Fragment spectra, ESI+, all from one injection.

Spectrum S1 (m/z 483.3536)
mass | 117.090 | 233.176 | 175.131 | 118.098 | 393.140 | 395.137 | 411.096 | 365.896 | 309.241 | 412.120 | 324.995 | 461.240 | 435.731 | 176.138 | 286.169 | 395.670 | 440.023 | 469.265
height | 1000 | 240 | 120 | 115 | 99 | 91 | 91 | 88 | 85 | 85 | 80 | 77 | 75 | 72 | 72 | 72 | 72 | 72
label | C6H13O2+ | - | - | - | - | - | - | - | - | - | - | - | - | - | - | - | - | -
ID: Tentatively PPG (8), CC(O)COC(C)COC(C)COC(C)COC(C)COC(C)COC(C)COC(C)CO (C24H50O9, [M+H]+). (p = 0.53). Eluted at 4.3 min.
Possible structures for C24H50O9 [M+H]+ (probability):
PPG (8), CC(O)COC(C)COC(C)COC(C)COC(C)COC(C)COC(C)COC(C)CO, p=0.53
something else, p=0.47

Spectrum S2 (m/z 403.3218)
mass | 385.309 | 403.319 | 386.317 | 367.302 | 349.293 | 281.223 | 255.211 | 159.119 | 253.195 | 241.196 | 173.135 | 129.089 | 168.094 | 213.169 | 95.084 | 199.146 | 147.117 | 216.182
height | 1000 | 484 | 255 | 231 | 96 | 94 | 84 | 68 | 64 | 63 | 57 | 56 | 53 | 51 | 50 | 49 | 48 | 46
label | C26H41O2+ (H2O lost) | C26H43O3+ precursor | C26H42O2+• | - | - | - | C19H27+ (C7H16O3 lost) | - | - | - | - | - | - | - | - | - | C11H15+ | -
ID: Ion formula C26H43O3+; adduct and structure open. This scan alone may not settle the call. (p = 0.96). Eluted at 4.5 min.

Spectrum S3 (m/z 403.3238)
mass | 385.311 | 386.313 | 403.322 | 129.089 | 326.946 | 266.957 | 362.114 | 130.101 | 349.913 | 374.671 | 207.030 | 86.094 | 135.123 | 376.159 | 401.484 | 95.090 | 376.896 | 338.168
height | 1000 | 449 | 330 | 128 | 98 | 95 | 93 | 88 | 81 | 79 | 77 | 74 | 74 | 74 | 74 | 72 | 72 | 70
label | C26H41O2+ (H2O lost) | - | C26H43O3+ precursor | - | - | - | - | - | - | - | - | - | - | - | - | - | - | -
ID: Best ion formula, uncertain: C26H43O3+. This scan alone may not settle the call. (p = 0.90). Eluted at 4.5 min.

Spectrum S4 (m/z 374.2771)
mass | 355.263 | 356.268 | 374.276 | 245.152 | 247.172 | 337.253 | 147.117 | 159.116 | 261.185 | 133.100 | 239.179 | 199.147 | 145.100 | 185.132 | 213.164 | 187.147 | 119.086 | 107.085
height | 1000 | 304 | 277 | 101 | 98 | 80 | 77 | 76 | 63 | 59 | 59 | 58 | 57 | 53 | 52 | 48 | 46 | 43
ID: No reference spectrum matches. No formula scored well. Low-mass fragments fit 159.116 C12H15+, 147.117 C11H15+. Eluted at 4.5 min.

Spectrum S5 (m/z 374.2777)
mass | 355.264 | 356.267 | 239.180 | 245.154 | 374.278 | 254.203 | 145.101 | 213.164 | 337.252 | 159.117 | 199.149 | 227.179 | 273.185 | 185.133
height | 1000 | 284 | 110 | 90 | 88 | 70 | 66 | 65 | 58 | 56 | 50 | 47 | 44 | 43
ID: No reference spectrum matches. No formula scored well. Low-mass fragments fit 159.117 C12H15+, 145.101 C11H13+. Eluted at 4.5 min.

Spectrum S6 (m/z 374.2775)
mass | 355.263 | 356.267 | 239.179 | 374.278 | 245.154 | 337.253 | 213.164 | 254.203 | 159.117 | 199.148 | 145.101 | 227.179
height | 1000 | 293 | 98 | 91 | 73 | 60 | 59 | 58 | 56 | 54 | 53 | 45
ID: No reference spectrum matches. No formula scored well. Low-mass fragments fit 159.117 C12H15+, 145.101 C11H13+. Eluted at 4.5 min.

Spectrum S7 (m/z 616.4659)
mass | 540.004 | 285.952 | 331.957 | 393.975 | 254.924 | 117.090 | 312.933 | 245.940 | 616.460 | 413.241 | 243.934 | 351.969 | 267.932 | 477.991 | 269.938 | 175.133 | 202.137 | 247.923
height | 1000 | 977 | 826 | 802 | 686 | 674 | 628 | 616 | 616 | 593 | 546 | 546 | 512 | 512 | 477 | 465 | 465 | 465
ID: Ion formula C30H66NO11+; adduct and structure open. This scan alone may not settle the call. Some main peaks are unassigned, so the spectrum may be mixed. Eluted at 4.8 min.

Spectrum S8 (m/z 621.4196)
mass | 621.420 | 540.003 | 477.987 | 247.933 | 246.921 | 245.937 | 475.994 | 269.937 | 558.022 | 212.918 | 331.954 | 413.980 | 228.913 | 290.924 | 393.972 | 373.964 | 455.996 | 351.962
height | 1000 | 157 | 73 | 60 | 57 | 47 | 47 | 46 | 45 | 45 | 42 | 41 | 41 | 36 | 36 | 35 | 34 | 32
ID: Ion formula C30H62NaO11+; adduct and structure open. This ion alone may not settle the call. Eluted at 4.9 min.

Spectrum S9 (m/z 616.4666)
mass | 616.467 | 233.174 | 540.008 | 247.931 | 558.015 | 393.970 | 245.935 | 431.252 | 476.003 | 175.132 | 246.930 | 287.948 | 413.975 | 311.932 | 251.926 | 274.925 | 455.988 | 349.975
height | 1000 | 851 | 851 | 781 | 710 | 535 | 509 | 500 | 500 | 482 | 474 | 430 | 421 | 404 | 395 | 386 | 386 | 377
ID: Ion formula C30H66NO11+; adduct and structure open. This scan alone may not settle the call. Some main peaks are unassigned, so the spectrum may be mixed. Eluted at 4.9 min.

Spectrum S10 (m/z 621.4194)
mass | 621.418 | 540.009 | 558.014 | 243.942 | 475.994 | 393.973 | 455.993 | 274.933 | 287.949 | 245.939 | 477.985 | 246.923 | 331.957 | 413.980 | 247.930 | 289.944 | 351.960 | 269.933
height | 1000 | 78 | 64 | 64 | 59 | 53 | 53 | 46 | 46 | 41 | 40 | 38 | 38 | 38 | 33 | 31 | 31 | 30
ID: Ion formula C30H62NaO11+; adduct and structure open. This ion alone may not settle the call. Eluted at 4.9 min.

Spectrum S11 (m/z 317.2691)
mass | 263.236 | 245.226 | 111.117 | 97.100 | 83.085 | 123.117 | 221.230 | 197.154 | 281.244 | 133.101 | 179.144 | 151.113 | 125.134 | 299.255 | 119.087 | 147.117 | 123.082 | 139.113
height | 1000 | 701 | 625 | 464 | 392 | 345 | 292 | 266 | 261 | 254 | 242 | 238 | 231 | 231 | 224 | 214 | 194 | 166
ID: Ion formula C18H37O4+; adduct and structure open. This scan alone may not settle the call. Eluted at 4.9 min.

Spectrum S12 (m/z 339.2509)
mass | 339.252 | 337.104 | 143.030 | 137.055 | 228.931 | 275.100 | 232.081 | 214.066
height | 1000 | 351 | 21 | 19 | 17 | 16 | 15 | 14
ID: Best ion formula, uncertain: C18H36NaO4+. This scan alone may not settle the call. Eluted at 4.9 min.

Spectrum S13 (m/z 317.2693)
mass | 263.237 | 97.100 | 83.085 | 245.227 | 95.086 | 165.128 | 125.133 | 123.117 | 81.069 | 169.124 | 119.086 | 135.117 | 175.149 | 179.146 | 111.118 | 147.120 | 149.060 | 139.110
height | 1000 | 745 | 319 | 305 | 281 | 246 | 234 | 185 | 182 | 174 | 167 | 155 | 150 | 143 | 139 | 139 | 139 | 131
label | C18H31O+ (3 H2O lost) | C7H13+ | C6H11+ | C18H29+ (H8O4 lost) | C7H11+ | C11H17O+ (C7H20O3 lost) | C9H17+ (C9H20O4 lost) | C9H15+ (C9H22O4 lost) | C6H9+ | - | C9H11+ (C9H26O4 lost) | C10H15+ (C8H22O4 lost) | - | - | - | - | - | -
ID: [M+H]+ of C18H36O4; a weak lead is 9,10-Dihydroxystearic acid, CCCCCCCCC(O)C(O)CCCCCCCC(=O)O or something close to it. This scan alone may not settle the call. (p = 0.56). Eluted at 4.9 min.
Possible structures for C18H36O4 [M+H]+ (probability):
9,10-Dihydroxystearic acid, CCCCCCCCC(O)C(O)CCCCCCCC(=O)O, p=0.41
9,18-dihydroxyoctadecanoic acid, O=C(O)CCCCCCCC(O)CCCCCCCCCO, p=0.07
8,11-dihydroxyoctadecanoic acid, CCCCCCCC(O)CCC(O)CCCCCCC(=O)O, p=0.03
something else, p=0.49

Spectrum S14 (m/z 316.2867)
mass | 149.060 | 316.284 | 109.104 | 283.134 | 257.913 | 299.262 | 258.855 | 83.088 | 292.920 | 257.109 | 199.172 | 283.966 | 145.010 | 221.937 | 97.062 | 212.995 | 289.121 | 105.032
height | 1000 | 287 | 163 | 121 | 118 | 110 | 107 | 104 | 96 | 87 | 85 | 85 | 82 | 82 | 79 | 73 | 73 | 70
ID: Best ion formula, uncertain: C18H38NO3+. This scan alone may not settle the call. Eluted at 5.0 min.

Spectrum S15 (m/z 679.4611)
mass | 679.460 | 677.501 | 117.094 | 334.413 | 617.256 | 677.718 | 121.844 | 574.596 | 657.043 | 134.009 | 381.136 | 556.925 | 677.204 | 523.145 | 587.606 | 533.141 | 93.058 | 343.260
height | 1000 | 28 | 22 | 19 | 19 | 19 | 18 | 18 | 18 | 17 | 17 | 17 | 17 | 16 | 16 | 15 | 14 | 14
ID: Best ion formula, uncertain: C33H68NaO12+. This ion alone may not settle the call. Eluted at 5.1 min.

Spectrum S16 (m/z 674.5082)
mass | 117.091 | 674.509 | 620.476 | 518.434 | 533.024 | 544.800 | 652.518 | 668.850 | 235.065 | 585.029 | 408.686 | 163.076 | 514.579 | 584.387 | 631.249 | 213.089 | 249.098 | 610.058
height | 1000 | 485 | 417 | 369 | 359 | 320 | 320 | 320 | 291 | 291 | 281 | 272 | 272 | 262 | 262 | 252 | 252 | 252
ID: Best ion formula, uncertain: C33H72NO12+. This scan alone may not settle the call. Eluted at 5.1 min.

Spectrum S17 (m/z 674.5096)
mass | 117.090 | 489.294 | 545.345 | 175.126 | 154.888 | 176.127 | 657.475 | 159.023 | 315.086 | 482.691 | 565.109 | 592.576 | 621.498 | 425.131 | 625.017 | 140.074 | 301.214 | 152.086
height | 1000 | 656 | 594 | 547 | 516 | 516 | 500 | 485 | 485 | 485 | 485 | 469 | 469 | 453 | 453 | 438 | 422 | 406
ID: Best ion formula, uncertain: C33H72NO12+. This scan alone may not settle the call. Some main peaks are unassigned, so the spectrum may be mixed. Eluted at 5.2 min.

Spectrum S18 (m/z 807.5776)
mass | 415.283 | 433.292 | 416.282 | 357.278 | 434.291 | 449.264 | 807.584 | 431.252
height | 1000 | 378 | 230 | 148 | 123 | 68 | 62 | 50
label | C24H40NaO4+ | C24H42NaO5+ | - | C24H37O2+ | - | - | C48H80NaO8+ precursor | -
ID: Ion formula C48H80NaO8+; adduct and structure open. This scan alone may not settle the call. (p = 0.96). Eluted at 5.2 min.

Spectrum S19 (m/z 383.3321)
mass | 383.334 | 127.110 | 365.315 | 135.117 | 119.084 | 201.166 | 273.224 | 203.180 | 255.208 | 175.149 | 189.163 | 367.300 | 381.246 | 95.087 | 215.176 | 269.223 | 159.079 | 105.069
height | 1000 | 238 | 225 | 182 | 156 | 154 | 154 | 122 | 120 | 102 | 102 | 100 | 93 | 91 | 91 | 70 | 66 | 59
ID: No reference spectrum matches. No formula scored well. Low-mass fragments fit 135.117 C10H15+. Eluted at 5.3 min.

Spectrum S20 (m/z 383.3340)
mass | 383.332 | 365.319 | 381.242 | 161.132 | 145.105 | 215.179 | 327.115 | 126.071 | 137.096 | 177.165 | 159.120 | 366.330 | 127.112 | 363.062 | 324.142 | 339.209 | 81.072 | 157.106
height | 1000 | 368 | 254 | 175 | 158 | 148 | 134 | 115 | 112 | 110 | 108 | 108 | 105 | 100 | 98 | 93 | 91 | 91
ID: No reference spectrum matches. No formula scored well. Low-mass fragments fit 161.132 C12H17+, 137.096 C9H13O+, 127.112 C8H15O+. Eluted at 5.3 min.

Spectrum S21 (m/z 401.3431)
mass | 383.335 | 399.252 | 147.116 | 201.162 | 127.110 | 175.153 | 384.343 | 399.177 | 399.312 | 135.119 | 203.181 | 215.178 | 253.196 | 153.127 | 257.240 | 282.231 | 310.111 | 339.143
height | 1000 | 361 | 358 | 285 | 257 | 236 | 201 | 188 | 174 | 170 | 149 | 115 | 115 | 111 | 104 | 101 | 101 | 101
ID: Ion formula C27H45O2+; adduct and structure open. Eluted at 5.3 min.

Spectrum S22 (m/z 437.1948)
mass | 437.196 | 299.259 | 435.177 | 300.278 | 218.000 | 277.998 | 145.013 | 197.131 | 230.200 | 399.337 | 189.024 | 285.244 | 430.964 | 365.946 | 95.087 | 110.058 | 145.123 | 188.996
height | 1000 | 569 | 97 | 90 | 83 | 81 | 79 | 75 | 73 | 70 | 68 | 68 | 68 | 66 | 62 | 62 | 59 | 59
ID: Best ion formula, uncertain: C24H30NaO6+. Eluted at 5.4 min.

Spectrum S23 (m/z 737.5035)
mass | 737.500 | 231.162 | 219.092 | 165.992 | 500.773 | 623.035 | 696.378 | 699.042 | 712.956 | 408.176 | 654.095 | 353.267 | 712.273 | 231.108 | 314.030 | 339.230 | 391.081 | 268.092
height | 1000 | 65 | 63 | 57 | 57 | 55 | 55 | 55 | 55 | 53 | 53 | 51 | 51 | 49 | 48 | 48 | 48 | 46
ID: Ion formula C36H74NaO13+; adduct and structure open. This ion alone may not settle the call. Eluted at 5.4 min.

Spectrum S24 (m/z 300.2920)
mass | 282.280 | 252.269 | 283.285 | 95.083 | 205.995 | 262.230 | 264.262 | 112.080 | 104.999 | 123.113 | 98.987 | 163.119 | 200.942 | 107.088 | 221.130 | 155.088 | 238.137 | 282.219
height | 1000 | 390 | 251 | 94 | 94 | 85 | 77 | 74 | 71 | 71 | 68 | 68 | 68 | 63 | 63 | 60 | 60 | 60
label | C18H36NO+ (H2O lost) | C17H34N+ (CH4O2 lost) | - | - | - | - | - | - | - | - | - | - | - | - | - | - | - | -
ID: Ion formula C18H38NO2+; adduct and structure open. This scan alone may not settle the call. (p = 0.97). Eluted at 5.4 min.

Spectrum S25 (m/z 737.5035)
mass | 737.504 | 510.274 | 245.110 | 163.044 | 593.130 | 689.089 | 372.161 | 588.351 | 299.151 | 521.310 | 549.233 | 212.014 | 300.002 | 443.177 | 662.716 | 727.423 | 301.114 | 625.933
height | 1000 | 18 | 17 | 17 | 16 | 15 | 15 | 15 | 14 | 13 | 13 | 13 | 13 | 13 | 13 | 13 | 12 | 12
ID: Ion formula C36H74NaO13+; adduct and structure open. This ion alone may not settle the call. Eluted at 5.4 min.

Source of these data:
Organism or sample type: Homo sapiens
Instrument: impact
Preparation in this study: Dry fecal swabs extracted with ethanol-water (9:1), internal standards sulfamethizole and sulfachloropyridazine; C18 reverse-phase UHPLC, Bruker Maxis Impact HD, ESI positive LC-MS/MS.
Clinical group: healthy
Material: feces
Method: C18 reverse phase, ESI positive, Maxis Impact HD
Extract: ethanol-water (9:1)
Time: day 24
Study: Malawi Legume Study
